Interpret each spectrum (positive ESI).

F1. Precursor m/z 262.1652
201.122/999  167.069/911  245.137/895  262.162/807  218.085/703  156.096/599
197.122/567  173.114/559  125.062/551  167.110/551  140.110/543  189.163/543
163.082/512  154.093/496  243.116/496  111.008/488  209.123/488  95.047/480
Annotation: Ion formula probably C12H24NO5+. The call may need more than this one scan. Much of the strong signal is not assigned to this ion. tR 146 s.

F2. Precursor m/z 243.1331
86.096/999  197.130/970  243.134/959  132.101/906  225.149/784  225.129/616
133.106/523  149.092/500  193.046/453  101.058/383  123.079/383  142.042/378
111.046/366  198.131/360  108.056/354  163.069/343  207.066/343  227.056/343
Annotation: The ion is C11H19N2O4+. A better scan would help confirm this. Much of the strong signal is not assigned to this ion. tR 147 s.

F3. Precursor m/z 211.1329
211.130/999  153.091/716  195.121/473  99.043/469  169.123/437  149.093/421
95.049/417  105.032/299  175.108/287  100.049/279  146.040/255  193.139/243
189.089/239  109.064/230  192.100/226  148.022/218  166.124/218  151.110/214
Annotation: Losses from the precursor: C2H2O to 169.123. tR 147 s.

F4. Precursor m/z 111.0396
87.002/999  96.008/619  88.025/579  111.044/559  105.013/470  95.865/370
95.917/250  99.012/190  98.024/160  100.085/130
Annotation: No confident match or formula. tR 149 s.

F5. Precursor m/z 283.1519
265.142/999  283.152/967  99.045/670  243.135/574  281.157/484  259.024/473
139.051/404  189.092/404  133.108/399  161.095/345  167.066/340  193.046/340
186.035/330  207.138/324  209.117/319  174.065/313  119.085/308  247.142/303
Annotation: Losses from the precursor: H2O to 265.142. Low-mass fragments fit 119.085 C9H11+, 99.045 C5H7O2+. tR 149 s.

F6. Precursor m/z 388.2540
371.228/999[C16H35O9+ loss of NH3]  207.139/760[C13H19O2+ loss of C3H19NO7]  388.253/377[C16H38NO9+ (precursor)]  372.230/311  133.087/279[C6H13O3+ (piece *CCOCCOCCO)]  123.078/163
95.084/148[C7H11+]  208.141/141  161.134/139  149.095/122[C10H13O+]  177.109/120  225.152/111
135.119/82  163.111/79[C11H15O+]  283.183/79  190.128/76  327.200/76[C14H31O8+ (piece *OCCOCCOCCOCCOCCOCCOCCO)]  372.175/69
Annotation: Likely Octaethylene glycol, OCCOCCOCCOCCOCCOCCOCCOCCO (C16H34O9, [M+NH4]+). A better scan would help confirm this. Estimated probability 0.78. tR 149 s.
Chance of each structure for C16H34O9 [M+NH4]+: Octaethylene glycol, OCCOCCOCCOCCOCCOCCOCCOCCO (78%); other (22%)

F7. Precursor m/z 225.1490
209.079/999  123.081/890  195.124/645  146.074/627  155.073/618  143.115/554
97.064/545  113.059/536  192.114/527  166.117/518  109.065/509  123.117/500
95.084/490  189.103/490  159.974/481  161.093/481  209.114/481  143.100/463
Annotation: Ion formula probably C13H21O3+. Much of the strong signal is not assigned to this ion. tR 150 s.

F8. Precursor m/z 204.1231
187.097/999[C9H15O4+ loss of NH3]  188.101/227  123.081/210[C8H11O+ loss of CH7NO3]  169.086/206[C9H13O3+ loss of H2O + NH3]  95.085/175[C7H11+ loss of C2H7NO4]  141.091/174[C8H13O2+ loss of CH5NO2]
96.089/125  204.122/112[C9H18NO4+ (precursor)]  152.088/99  170.091/73  150.129/72  82.078/70
149.100/67  186.961/67  101.028/64  159.106/64  161.061/64  184.993/63
Annotation: C9H18NO4+; most likely C9H14O4 as [M+NH4]+. No structure assigned. A better scan would help confirm this. Estimated probability 0.86. tR 151 s.

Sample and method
Organism or sample type: Homo sapiens
Mass spectrometer: maXis
Method: C18 positive ESI, maXis Q-TOF
Treatment: personal products resumed
Time: week 9
Material: skin swab, Face
Clinical group: healthy
Title: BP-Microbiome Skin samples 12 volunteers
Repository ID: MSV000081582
